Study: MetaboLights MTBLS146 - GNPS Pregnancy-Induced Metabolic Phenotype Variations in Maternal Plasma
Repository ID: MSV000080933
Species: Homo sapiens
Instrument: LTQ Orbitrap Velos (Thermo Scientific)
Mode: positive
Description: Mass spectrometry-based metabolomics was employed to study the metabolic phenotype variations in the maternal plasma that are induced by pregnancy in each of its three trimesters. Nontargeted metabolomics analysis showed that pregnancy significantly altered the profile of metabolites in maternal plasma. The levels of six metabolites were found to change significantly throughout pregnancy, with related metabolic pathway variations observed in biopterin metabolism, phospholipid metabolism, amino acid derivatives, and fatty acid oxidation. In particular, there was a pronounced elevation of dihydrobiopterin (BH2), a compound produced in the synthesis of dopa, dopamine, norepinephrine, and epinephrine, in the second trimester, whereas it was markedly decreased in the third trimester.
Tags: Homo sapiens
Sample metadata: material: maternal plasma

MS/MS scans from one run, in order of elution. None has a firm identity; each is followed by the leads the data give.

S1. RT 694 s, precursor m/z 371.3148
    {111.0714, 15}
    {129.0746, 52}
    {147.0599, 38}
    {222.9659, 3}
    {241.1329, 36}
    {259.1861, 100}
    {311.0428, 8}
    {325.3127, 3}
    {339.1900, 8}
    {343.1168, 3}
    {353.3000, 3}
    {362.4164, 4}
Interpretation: Ion formula probably C22H43O4+. A better scan would help confirm this. Some main peaks are unassigned, so the spectrum may be mixed.

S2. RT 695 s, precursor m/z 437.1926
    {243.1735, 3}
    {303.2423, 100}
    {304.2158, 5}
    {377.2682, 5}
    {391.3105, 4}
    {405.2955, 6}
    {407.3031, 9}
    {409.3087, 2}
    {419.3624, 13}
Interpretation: Ion formula probably C24H30NaO6+. Another ion of the same compound would help confirm this. Some main peaks are unassigned, so the spectrum may be mixed.

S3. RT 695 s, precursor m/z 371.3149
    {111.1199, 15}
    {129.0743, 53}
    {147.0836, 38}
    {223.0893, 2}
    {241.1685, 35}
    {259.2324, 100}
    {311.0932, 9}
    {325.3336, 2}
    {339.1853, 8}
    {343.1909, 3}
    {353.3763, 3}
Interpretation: Ion formula probably C22H43O4+. A better scan would help confirm this. Some main peaks are unassigned, so the spectrum may be mixed.

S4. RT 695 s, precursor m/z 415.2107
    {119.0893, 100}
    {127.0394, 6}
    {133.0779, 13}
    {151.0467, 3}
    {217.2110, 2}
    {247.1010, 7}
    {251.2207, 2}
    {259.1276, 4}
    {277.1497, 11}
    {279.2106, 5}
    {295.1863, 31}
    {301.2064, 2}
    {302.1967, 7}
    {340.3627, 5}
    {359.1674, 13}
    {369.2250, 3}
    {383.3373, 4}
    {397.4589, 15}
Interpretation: Ion formula probably C24H31O6+. A better scan would help confirm this. Some main peaks are unassigned, so the spectrum may be mixed.

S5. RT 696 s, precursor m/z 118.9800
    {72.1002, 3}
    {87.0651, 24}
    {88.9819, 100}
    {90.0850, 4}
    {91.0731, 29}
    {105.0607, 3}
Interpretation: Reads as inorganic or metal-containing ion. A better scan would help confirm this. Estimated probability 0.78.

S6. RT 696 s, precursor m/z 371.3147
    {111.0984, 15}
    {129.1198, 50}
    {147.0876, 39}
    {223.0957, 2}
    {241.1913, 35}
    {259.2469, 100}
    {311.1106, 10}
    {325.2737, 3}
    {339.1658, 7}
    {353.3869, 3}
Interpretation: Ion formula probably C22H43O4+. A better scan would help confirm this. Some main peaks are unassigned, so the spectrum may be mixed.

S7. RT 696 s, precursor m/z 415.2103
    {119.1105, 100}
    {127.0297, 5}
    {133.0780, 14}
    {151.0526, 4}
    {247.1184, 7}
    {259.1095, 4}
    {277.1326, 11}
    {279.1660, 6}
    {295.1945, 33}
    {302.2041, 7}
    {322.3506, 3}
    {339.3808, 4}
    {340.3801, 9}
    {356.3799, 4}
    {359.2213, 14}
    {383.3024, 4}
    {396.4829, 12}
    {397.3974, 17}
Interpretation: Ion formula probably C24H31O6+. A better scan would help confirm this. Some main peaks are unassigned, so the spectrum may be mixed.

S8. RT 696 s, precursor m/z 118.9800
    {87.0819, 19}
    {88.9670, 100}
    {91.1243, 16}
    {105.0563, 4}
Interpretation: Reads as inorganic or metal-containing ion. A better scan would help confirm this. Estimated probability 0.78.

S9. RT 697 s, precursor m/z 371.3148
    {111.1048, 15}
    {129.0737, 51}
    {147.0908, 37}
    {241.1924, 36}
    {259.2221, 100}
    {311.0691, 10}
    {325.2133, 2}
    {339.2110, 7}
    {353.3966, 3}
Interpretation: Ion formula probably C22H43O4+. A better scan would help confirm this. Some main peaks are unassigned, so the spectrum may be mixed.

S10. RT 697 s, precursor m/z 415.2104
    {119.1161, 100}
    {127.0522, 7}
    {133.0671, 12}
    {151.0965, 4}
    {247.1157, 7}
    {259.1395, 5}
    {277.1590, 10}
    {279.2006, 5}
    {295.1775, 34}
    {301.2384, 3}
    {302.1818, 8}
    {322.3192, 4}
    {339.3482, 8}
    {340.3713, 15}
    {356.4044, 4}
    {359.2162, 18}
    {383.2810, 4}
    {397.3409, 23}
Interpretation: Ion formula probably C24H31O6+. A better scan would help confirm this. Some main peaks are unassigned, so the spectrum may be mixed.

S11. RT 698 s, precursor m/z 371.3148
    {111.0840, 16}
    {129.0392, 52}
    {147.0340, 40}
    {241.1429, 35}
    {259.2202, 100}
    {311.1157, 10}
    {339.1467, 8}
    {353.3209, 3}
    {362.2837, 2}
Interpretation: Ion formula probably C22H43O4+. A better scan would help confirm this. Some main peaks are unassigned, so the spectrum may be mixed.

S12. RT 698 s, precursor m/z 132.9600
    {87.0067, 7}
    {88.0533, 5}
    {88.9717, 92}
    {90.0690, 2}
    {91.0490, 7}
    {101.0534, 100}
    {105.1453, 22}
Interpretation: Reads as inorganic or metal-containing ion. A better scan would help confirm this. Estimated probability 0.78.

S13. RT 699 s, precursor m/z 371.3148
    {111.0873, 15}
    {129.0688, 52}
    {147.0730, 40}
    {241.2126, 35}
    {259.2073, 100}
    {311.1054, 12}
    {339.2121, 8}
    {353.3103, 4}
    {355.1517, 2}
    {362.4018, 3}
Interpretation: Ion formula probably C22H43O4+. A better scan would help confirm this. Some main peaks are unassigned, so the spectrum may be mixed.

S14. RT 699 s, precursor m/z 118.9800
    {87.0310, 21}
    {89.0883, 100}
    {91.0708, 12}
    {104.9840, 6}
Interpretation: Reads as inorganic or metal-containing ion. A better scan would help confirm this. Estimated probability 0.78.

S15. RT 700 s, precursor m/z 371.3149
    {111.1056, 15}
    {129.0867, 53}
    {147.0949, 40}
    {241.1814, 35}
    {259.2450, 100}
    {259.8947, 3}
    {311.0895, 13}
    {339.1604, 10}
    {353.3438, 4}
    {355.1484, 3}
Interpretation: Ion formula probably C22H43O4+. A better scan would help confirm this. Some main peaks are unassigned, so the spectrum may be mixed.

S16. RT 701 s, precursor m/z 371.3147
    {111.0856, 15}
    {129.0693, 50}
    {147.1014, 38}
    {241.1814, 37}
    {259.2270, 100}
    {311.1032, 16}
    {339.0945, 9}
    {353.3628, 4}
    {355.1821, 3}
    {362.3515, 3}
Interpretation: Ion formula probably C22H43O4+. A better scan would help confirm this. Estimated probability 0.75.
Peak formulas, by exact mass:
129.0693 C10H9+
147.1014 C7H15O3+
241.1814 C14H25O3+
259.2270 C15H31O3+

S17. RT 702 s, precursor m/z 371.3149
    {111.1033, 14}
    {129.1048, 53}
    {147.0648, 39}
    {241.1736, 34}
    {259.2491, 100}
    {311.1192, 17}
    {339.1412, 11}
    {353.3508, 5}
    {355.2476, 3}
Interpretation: Ion formula probably C22H43O4+. A better scan would help confirm this. Some main peaks are unassigned, so the spectrum may be mixed.

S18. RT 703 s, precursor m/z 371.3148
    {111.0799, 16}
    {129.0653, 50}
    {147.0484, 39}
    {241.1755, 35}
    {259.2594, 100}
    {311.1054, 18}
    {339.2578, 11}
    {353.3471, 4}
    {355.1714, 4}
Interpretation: Ion formula probably C22H43O4+. A better scan would help confirm this. Some main peaks are unassigned, so the spectrum may be mixed.

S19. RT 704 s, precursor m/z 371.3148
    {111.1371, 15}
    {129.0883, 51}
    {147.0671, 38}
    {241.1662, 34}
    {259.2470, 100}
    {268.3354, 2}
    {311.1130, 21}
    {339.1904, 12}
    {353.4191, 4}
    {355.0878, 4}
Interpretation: Ion formula probably C22H43O4+. A better scan would help confirm this. Some main peaks are unassigned, so the spectrum may be mixed.

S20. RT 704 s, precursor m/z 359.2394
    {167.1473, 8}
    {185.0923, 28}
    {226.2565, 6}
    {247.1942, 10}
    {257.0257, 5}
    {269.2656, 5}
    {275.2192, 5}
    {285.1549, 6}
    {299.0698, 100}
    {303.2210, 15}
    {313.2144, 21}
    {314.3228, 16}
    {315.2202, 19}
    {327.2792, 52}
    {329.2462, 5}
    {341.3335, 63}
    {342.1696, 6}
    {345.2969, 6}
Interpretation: Reads as siloxane background ion. A better scan would help confirm this. Estimated probability 0.93.

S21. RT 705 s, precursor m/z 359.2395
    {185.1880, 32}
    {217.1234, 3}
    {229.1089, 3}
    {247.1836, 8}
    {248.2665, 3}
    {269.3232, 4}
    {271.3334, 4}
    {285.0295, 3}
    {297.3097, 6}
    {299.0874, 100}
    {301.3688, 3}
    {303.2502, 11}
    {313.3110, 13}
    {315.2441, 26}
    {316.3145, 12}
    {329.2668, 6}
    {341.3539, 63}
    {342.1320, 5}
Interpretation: Reads as siloxane background ion. A better scan would help confirm this. Estimated probability 0.93.

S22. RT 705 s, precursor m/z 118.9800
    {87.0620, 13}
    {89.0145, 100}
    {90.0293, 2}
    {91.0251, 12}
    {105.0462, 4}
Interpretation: Reads as inorganic or metal-containing ion. A better scan would help confirm this. Estimated probability 0.78.

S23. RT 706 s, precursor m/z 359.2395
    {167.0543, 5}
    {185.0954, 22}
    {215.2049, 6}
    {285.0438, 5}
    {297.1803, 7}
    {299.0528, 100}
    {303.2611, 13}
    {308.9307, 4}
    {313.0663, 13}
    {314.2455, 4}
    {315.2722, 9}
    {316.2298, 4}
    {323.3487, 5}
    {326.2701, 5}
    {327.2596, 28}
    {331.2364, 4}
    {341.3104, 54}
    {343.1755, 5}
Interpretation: Reads as siloxane background ion. A better scan would help confirm this. Estimated probability 0.93.

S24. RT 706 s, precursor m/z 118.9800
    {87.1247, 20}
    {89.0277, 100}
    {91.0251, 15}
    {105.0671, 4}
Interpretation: Reads as inorganic or metal-containing ion. A better scan would help confirm this. Estimated probability 0.78.

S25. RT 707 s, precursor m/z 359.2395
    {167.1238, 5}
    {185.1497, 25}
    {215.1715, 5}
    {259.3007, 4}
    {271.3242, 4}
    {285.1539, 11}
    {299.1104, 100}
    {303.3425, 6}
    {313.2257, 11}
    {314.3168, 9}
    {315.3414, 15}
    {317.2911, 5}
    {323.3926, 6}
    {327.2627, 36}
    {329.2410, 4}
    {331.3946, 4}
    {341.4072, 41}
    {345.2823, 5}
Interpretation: Reads as siloxane background ion. A better scan would help confirm this. Estimated probability 0.93.
